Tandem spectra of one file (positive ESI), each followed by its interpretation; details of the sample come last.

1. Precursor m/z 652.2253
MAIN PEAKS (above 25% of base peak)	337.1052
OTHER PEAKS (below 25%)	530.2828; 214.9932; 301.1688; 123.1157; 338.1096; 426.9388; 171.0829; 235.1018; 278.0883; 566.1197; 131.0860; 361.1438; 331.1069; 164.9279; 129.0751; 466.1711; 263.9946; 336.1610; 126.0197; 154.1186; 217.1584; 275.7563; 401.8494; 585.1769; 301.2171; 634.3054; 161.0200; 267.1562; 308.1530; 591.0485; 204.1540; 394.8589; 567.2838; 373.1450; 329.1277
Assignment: Small ions: 131.0860 C10H11+, 126.0197 C5H4NO3+. Formula: undetermined. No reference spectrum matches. Retention 5.4 min.

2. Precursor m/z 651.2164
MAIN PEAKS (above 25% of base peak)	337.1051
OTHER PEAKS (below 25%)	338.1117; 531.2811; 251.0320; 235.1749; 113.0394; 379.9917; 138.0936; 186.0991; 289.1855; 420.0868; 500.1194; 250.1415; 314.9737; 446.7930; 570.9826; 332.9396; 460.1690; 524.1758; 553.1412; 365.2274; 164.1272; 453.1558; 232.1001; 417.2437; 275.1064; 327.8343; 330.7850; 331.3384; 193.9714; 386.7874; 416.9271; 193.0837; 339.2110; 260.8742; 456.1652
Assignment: Small ions: 164.1272 C7H18NO3+, 113.0394 C9H5+. Formula: undetermined. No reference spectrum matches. Retention 5.1 min.

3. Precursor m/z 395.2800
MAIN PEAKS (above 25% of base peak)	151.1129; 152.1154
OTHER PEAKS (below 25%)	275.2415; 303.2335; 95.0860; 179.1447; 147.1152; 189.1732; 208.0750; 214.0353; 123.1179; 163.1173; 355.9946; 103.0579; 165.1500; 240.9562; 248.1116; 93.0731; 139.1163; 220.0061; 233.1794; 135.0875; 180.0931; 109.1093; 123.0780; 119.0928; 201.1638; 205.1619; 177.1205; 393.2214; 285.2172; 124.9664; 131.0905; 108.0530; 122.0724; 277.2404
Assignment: Small ions: 151.1129 C10H15O+, 123.1179 C9H15+, 95.0860 C7H11+. Formula: undetermined. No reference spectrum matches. Retention 6.0 min.

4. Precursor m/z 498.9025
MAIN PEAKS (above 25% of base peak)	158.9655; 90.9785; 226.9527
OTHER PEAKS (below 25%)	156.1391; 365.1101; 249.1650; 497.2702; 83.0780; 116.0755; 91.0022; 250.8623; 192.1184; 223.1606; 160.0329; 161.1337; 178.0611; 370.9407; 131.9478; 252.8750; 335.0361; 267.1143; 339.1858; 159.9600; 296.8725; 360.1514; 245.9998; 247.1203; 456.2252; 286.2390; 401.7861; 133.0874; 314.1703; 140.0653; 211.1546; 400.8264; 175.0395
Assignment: Small ions: 161.1337 C12H17+, 156.1391 C9H18NO+. Formula: undetermined. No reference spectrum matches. Retention 13.1 min.

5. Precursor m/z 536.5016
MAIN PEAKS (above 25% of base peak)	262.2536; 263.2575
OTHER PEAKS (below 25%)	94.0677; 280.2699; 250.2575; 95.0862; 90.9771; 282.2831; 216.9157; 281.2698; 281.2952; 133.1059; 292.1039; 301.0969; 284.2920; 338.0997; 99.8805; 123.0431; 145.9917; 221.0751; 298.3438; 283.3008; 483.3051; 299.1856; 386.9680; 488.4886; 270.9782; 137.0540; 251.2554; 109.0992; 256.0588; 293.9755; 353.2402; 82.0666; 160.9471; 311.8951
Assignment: A weak lead: Cer 34:2;O2, C34H65NO3, [M+H]+. (p = 0.58). Retention 10.5 min.
Fragment ions: 283.3008 C19H39O+; 262.2536 C18H32N+; 123.0431 C7H7O2+; 95.0862 C7H11+

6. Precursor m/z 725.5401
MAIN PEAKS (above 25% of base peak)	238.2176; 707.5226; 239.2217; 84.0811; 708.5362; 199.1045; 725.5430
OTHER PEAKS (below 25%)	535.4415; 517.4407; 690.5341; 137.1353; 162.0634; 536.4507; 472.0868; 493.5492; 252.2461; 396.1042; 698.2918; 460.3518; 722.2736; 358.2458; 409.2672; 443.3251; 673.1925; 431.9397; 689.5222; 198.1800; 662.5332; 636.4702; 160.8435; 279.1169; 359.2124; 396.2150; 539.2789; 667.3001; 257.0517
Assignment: Mass differences fit 2 H2O to 689.5222. Small ions: 84.0811 C5H10N+. Formula: undetermined. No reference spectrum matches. Retention 7.1 min.

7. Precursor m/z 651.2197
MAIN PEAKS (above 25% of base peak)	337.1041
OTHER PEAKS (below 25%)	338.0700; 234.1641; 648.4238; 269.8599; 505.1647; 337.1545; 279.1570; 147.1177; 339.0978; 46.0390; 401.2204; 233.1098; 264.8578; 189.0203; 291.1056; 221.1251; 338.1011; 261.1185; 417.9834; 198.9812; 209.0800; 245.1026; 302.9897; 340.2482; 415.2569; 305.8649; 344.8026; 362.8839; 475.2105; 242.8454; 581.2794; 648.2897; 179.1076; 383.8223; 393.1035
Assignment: Mass differences fit C6H10O4 to 505.1647. Small ions: 147.1177 C11H15+. Formula: undetermined. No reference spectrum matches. Retention 8.5 min.

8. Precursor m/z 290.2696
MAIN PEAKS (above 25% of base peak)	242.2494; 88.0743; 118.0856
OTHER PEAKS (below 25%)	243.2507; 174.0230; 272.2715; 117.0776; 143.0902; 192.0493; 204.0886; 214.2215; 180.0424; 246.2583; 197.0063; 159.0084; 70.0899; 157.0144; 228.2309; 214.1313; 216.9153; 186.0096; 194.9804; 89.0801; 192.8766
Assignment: Best ion formula, uncertain: C16H36NO3+. The call may need more than this one scan. (p = 0.54). Retention 5.1 min.
Ranked candidates for C16H36NO3 [M]+: dodecyl-hydroxy-bis(2-hydroxyethyl)azanium, CCCCCCCCCCCC[N+](O)(CCO)CCO (0.19); other (0.81)
Fragment ions: 242.2494 C15H32NO+; 228.2309 C14H30NO+; 118.0856 C5H12NO2+; 88.0743 C4H10NO+

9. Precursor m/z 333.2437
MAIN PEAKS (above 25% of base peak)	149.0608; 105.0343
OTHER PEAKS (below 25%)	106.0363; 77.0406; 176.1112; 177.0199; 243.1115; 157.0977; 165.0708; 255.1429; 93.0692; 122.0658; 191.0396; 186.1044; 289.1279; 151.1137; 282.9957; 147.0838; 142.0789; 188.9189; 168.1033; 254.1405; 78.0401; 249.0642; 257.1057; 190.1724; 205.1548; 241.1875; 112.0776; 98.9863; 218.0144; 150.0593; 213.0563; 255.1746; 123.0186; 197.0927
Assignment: Best ion formula, uncertain: C21H33O3+. Much of the strong signal is not assigned to this ion. Retention 5.7 min.

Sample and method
Species: Porites
Mass spectrometer: maXis
Study design: Coral (Porites) samples were collected to allow 3D visualization of the coral metabolome.
Material: coral tissue
Project: 3D Coral Metabolomics
